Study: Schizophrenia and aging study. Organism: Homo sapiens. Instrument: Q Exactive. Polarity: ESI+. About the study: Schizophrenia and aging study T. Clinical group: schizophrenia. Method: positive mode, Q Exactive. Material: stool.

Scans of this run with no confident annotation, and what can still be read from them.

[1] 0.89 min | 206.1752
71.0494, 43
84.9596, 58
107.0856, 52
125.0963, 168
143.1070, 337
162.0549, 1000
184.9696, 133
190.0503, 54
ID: Ion C10H24NO3+, likely [M+NH4]+ of C10H20O3; structure open. Much of the strong signal is not assigned to this ion.

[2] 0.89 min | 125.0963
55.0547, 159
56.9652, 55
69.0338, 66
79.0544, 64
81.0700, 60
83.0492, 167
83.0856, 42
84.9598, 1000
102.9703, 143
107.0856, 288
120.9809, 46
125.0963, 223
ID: Ion C8H13O+, likely [M+H]+ of C8H12O; structure open. Much of the strong signal is not assigned to this ion.

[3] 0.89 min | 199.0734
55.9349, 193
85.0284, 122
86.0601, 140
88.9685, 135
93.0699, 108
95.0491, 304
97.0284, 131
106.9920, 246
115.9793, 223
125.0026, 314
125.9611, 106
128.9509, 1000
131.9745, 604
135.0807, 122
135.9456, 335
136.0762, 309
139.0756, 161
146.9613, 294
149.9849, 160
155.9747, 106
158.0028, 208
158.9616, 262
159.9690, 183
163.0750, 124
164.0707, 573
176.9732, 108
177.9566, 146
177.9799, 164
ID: Likely calcium adduct ion: CaC5H16N2O2Na+. (p = 0.73)

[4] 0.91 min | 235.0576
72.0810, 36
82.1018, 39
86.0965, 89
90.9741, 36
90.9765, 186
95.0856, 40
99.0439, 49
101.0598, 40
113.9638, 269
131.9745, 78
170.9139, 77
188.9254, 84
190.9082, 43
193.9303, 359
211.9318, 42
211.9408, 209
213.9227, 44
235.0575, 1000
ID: Reads as inorganic or metal-containing ion. (p = 0.80)

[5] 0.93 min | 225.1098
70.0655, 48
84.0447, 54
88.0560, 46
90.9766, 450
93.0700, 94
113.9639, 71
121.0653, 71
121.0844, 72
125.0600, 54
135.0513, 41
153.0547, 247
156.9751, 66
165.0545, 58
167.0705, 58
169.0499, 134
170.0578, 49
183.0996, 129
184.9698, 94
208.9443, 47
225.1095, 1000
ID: Precursor loses C2H2O to 183.0996. Low-mass fragments fit 167.0705 C9H11O3+, 153.0547 C8H9O3+, 70.0655 C4H8N+.

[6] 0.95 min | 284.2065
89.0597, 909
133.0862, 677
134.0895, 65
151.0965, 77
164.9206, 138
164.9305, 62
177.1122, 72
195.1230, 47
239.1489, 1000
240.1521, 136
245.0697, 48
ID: Tentatively 3,6,9,12,15-Pentaoxaheptadecan-1-ol, CCOCCOCCOCCOCCOCCO (C12H26O6, [M+NH4]+). Likely class: Organooxygen compounds. (p = 0.54).
Chance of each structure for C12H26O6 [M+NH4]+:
3,6,9,12,15-Pentaoxaheptadecan-1-ol, CCOCCOCCOCCOCCOCCO: 0.54
none of these: 0.46
Annotated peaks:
239.1489 = C10H23O6+ (loss of C2H7N)
195.1230 = C8H19O5+ (loss of C4H11NO)
151.0965 = C6H15O4+
133.0862 = C6H13O3+
89.0597 = C4H9O2+

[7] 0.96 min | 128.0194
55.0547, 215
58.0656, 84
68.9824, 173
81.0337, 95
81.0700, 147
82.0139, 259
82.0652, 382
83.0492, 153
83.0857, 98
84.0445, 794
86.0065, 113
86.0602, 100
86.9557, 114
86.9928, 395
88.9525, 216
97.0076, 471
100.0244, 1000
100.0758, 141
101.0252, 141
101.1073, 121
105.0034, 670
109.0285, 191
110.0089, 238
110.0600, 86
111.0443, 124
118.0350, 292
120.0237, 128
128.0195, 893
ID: Likely magnesium adduct ion: MgC3H6NO3+. (p = 0.79)

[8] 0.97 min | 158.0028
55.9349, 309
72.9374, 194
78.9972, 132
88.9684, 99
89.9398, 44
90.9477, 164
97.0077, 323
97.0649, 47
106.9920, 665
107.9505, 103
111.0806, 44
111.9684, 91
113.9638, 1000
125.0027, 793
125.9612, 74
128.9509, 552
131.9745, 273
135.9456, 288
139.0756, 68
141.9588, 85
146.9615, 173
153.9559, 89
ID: Likely iron adduct ion: FeC5H10O2+. (p = 0.97)

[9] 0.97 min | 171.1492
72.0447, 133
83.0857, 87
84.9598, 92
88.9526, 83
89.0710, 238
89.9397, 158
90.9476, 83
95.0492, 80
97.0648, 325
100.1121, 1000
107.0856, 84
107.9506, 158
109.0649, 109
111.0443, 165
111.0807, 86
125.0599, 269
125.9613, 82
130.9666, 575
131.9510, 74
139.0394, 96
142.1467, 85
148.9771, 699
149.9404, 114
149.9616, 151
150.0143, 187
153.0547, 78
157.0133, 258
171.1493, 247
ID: Tentative composition C9H19N2O+. Much of the strong signal is not assigned to this ion.

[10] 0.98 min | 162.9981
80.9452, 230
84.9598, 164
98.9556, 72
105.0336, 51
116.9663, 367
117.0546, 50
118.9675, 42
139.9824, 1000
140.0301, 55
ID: Reads as inorganic or metal-containing ion. (p = 0.80)

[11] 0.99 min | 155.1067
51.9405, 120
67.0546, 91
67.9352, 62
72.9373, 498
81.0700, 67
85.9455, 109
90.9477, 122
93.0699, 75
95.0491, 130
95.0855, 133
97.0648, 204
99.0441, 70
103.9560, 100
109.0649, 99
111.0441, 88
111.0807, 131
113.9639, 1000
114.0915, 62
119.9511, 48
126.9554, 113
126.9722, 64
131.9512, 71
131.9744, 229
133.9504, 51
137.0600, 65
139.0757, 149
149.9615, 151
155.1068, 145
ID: Ion C9H15O2+, likely [M+H]+ of C9H14O2; structure open. Much of the strong signal is not assigned to this ion.

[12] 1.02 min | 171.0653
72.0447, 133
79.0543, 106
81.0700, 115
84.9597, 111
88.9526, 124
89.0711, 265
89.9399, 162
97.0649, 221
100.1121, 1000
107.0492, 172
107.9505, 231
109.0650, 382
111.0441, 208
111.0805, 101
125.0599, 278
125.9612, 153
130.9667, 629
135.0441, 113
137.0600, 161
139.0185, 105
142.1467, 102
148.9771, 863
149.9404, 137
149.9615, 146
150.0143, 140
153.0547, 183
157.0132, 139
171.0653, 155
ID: Ion C8H11O4+, likely [M+H]+ of C8H10O4; structure open. Much of the strong signal is not assigned to this ion.

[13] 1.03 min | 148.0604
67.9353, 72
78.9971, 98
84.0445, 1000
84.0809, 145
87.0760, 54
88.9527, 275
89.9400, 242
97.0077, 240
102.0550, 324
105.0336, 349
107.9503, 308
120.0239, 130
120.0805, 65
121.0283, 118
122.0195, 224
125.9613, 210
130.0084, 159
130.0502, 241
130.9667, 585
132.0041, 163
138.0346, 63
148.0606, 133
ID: glutamic acid, NC(CCC(=O)O)C(=O)O; C5H9NO4, [M+H]+. No standard was run. Much of the strong signal is not assigned to this ion.

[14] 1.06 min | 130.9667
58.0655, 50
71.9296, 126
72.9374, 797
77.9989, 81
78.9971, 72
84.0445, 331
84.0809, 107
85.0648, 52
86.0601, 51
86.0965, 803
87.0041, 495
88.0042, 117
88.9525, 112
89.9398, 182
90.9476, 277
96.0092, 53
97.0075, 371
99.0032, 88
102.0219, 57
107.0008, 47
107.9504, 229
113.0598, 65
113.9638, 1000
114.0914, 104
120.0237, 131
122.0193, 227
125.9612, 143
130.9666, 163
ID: Likely iron adduct ion: FeC2H5NO2+. (p = 0.97)

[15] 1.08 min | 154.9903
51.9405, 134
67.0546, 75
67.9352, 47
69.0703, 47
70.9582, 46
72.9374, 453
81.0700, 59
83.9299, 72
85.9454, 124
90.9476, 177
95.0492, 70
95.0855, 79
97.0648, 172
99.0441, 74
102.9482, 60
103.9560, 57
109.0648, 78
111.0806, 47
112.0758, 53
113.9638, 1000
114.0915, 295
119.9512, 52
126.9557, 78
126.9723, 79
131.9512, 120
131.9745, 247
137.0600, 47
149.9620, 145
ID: Likely iron adduct ion: FeC4H7N2O+. (p = 0.96)

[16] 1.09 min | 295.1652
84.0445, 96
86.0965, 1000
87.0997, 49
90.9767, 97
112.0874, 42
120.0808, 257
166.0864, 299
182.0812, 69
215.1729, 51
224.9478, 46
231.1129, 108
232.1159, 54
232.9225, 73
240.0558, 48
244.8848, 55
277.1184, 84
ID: [M+H]+ of C15H22N2O4; a weak lead is H-Leu-Tyr-OH, CC(C)CC(N)C(=O)NC(Cc1ccc(O)cc1)C(=O)O or something close to it. Likely class: Carboxylic acids and derivatives. (p = 0.53).
Chance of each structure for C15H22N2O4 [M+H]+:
H-Leu-Tyr-OH, CC(C)CC(N)C(=O)NC(Cc1ccc(O)cc1)C(=O)O: 0.53
Ile-Tyr, CCC(C)C(N)C(=O)NC(Cc1ccc(O)cc1)C(=O)O: 0.11
none of these: 0.36
Annotated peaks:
231.1129 = C13H15N2O2+ (loss of C2H8O2)
182.0812 = C9H12NO3+
166.0864 = C9H12NO2+
120.0808 = C8H10N+
86.0965 = C5H12N+
84.0445 = C4H6NO+

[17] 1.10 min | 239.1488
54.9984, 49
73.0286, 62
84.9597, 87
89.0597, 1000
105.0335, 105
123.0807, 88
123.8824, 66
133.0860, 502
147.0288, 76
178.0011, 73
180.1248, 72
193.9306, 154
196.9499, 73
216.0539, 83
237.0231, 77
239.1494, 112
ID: Tentatively pentaethylene glycol, OCCOCCOCCOCCOCCO (C10H22O6, [M+H]+). (p = 0.57).
Chance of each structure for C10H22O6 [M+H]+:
pentaethylene glycol, OCCOCCOCCOCCOCCO: 0.57
none of these: 0.43
Annotated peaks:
239.1494 = precursor
133.0860 = C6H13O3+
123.0807 = C8H11O+
105.0335 = C7H5O+
89.0597 = C4H9O2+
73.0286 = C3H5O2+

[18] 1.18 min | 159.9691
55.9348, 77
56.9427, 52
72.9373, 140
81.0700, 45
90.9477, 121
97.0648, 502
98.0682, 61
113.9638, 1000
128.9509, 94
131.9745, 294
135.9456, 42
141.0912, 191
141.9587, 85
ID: Reads as inorganic or metal-containing ion. (p = 0.80)

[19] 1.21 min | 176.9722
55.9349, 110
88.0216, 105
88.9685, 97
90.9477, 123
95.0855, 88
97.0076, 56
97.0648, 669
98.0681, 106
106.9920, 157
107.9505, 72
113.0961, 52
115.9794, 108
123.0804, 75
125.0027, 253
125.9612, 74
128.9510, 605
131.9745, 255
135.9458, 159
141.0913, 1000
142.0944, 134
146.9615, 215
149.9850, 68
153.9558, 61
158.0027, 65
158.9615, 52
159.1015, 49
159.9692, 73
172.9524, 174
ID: Reads as inorganic or metal-containing ion. (p = 0.80)
